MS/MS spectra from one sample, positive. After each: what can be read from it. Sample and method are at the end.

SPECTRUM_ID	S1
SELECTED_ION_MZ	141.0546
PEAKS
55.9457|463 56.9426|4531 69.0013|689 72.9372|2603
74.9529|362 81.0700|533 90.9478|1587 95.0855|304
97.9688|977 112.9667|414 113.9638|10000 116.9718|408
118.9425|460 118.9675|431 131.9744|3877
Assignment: Ion formula probably C7H9O3+. This spectrum alone may not be enough to confirm it. Some main peaks are unassigned, so the spectrum may be mixed.

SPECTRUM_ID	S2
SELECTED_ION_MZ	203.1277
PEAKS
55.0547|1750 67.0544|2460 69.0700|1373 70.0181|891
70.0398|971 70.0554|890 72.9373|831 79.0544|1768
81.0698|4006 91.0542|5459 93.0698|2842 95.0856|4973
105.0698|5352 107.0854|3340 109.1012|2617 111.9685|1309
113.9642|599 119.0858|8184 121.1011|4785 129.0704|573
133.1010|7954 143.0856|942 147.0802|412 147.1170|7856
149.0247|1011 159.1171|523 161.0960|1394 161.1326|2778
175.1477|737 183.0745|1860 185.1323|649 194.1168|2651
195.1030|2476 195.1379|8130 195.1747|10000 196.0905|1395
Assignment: C10H19O4+; most likely C10H18O4 as [M+H]+. No structure assigned. Estimated probability 0.78.
Peak assignments: m/z 55.0547 C4H7+; m/z 67.0544 C5H7+; m/z 69.0700 C5H9+; m/z 79.0544 C6H7+; m/z 81.0698 C6H9+; m/z 91.0542 C7H7+; m/z 93.0698 C7H9+; m/z 95.0856 C7H11+; m/z 105.0698 C8H9+; m/z 107.0854 C8H11+; m/z 109.1012 C8H13+; m/z 119.0858 C9H11+; m/z 121.1011 C9H13+
Structure candidates for C10H18O4 [M+H]+, most likely first: 0.07 Sebacic acid, O=C(O)CCCCCCCCC(=O)O; 0.03 Dibutyl oxalate, CCCCOC(=O)C(=O)OCCCC; 0.90 other

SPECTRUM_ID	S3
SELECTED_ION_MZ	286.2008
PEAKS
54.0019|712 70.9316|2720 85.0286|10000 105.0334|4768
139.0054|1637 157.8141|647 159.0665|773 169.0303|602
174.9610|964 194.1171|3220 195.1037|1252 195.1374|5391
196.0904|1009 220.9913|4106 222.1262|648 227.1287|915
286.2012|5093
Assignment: Ion formula probably C15H28NO4+. Estimated probability 0.74.
Peak assignments: m/z 85.0286 C4H5O2+; m/z 105.0334 C7H5O+; m/z 195.1374 C12H19O2+; m/z 227.1287 C12H19O4+; m/z 286.2012 C15H28NO4+ (precursor)
